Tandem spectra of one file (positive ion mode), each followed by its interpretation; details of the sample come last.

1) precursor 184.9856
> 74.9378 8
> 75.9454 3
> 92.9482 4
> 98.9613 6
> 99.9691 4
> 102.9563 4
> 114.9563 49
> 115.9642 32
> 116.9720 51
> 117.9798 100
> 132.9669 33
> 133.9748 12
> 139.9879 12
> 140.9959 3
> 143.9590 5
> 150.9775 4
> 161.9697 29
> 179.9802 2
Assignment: Reads as inorganic or metal-containing ion. RT = 20.1 min

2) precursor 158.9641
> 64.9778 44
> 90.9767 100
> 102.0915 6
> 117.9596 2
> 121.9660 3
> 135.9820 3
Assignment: Reads as inorganic or metal-containing ion. RT = 20.3 min

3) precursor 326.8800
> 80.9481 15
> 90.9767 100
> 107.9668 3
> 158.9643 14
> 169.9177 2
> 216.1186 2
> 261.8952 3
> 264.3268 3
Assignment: Reads as inorganic or metal-containing ion. RT = 20.0 min

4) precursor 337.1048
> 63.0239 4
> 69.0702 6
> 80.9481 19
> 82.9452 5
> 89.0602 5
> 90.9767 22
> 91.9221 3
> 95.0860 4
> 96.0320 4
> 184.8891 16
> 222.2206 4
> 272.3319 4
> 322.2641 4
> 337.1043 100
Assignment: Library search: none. Formula: undetermined. RT = 20.1 min

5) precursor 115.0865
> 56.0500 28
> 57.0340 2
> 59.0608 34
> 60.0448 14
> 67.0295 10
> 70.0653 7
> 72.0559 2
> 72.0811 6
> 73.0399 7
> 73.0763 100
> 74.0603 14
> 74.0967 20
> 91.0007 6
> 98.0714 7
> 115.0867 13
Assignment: C5H11N2O+; most likely C5H10N2O as [M+H]+. No structure assigned. RT = 20.2 min.
Assigned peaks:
  56.0500 C3H6N+ (C2H5NO lost)
  59.0608 C2H7N2+ (C3H4O lost)
  60.0448 C2H6NO+ (C3H5N lost)
  67.0295 C3H3N2+ (C2H8O lost)
  70.0653 C4H8N+ (CH3NO lost)
  72.0811 C4H10N+ (HNCO lost)
  73.0399 C2H5N2O+ (C3H6 lost)
  73.0763 C3H9N2+ (C2H2O lost)
  74.0603 C3H8NO+ (C2H3N lost)
  115.0867 C5H11N2O+ precursor
Chance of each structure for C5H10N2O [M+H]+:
  N-(1-aminopropylidene)acetamide, CCC(N)=NC(C)=O, p=0.12
  N-ethanimidoyl-N-methylacetamide, CC(=N)N(C)C(C)=O, p=0.05
  something else, p=0.83

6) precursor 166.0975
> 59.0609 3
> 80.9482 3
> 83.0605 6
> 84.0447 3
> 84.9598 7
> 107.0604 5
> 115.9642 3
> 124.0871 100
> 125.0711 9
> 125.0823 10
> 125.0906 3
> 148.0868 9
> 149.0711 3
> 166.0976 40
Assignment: C8H12N3O+; most likely C8H11N3O as [M+H]+. No structure assigned. RT = 20.2 min.
Assigned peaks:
  83.0605 C4H7N2+ (C4H5NO lost)
  107.0604 C6H7N2+ (C2H5NO lost)
  124.0871 C6H10N3+ (C2H2O lost)
  125.0711 C6H9N2O+ (C2H3N lost)
  148.0868 C8H10N3+ (H2O lost)
  166.0976 C8H12N3O+ precursor
Chance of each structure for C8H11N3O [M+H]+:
  N-(2,5-dimethylpyrimidin-4-yl)acetamide, CC(=O)Nc1nc(C)ncc1C (in silico), p=0.09
  CC(=O)Nc1cnc(C)nc1C (in silico), p=0.04
  CC(=O)Nc1nc(C)cnc1C (in silico), p=0.04
  something else, p=0.83

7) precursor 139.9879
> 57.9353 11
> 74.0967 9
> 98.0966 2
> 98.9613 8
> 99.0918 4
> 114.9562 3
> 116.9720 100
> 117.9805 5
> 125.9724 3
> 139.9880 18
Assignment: Probably not a sample metabolite as such: nickel adduct ion, NiC4H6N2+. RT = 20.1 min

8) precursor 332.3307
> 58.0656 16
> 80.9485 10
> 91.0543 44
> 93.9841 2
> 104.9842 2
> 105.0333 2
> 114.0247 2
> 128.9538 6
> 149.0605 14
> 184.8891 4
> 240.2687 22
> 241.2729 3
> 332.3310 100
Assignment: Likely Benzyl-dimethyl-tetradecylammonium, CCCCCCCCCCCCCC[N+](C)(C)Cc1ccccc1 or a close isomer (C23H42N, [M]+). This scan alone may not settle the call. RT = 20.1 min.
Assigned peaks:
  58.0656 C3H8N+
  91.0543 C7H7+
  240.2687 C16H34N+ (C7H8 lost)
  332.3310 C23H42N+ precursor
Chance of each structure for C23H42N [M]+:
  Benzyl-dimethyl-tetradecylammonium, CCCCCCCCCCCCCC[N+](C)(C)Cc1ccccc1, p=0.85
  something else, p=0.15

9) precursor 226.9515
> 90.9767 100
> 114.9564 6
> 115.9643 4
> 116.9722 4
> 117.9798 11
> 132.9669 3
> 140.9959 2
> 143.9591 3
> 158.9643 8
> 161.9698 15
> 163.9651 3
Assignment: Reads as inorganic or metal-containing ion. RT = 20.1 min

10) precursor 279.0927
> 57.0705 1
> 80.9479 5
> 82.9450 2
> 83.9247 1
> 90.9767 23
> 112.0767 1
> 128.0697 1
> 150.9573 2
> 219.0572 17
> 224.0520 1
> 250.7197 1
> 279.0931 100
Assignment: Composition C18H16OP+; not identified further. RT = 20.0 min

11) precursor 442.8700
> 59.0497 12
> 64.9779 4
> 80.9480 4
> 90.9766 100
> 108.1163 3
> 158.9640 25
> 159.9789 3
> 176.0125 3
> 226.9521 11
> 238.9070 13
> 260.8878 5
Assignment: Reads as inorganic or metal-containing ion. RT = 20.2 min

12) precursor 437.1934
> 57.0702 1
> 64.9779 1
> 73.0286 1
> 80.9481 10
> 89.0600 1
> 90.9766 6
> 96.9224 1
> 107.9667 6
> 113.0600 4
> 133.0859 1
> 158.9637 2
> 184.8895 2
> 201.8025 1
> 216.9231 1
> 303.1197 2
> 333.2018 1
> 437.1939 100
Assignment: Best ion formula, uncertain: C24H30NaO6+. This scan alone may not settle the call. RT = 20.0 min

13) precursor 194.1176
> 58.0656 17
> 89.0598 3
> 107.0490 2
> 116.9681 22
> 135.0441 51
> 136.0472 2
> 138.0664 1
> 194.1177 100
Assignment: Tentatively (4-carboxyphenyl)methyl-trimethylazanium, C[N+](C)(C)Cc1ccc(C(=O)O)cc1 (C11H16NO2, [M]+). RT = 20.1 min.
Assigned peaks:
  58.0656 C3H8N+ (C8H8O2 lost)
  107.0490 C7H7O+ (C4H9NO lost)
  135.0441 C8H7O2+ (C3H9N lost)
  194.1177 C11H16NO2+ precursor
Chance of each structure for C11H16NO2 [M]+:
  (4-carboxyphenyl)methyl-trimethylazanium, C[N+](C)(C)Cc1ccc(C(=O)O)cc1, p=0.55
  (3-carboxyphenyl)methyl-trimethylazanium, C[N+](C)(C)Cc1cccc(C(=O)O)c1, p=0.06
  something else, p=0.39

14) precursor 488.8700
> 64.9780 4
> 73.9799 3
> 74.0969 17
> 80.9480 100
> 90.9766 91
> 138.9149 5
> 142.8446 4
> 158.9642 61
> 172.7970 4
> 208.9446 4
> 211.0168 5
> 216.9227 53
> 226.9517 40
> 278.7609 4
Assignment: Reads as inorganic or metal-containing ion. RT = 20.3 min

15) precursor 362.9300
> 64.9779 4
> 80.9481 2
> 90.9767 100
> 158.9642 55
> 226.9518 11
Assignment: Probably not a sample metabolite as such: salt cluster ion, C2H9O10SNa6+. RT = 20.1 min

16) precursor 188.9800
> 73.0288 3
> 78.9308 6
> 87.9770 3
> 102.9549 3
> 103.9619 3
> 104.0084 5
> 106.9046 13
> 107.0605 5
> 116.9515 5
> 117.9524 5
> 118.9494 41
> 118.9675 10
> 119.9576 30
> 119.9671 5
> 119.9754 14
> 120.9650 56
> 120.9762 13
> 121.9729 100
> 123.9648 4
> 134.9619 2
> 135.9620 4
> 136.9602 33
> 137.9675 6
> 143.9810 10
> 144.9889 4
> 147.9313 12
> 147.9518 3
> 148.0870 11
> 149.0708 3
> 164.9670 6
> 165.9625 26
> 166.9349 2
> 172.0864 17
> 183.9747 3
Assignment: Reads as inorganic or metal-containing ion. RT = 20.1 min

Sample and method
MS platform: Q-Exactive plus
Study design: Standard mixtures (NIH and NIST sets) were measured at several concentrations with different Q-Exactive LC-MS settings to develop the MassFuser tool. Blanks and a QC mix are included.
Run details: run type: blank
Title: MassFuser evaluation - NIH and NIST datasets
Keywords: MassFuser, Q-Exactive, Standard mixture, Matrix
Accession: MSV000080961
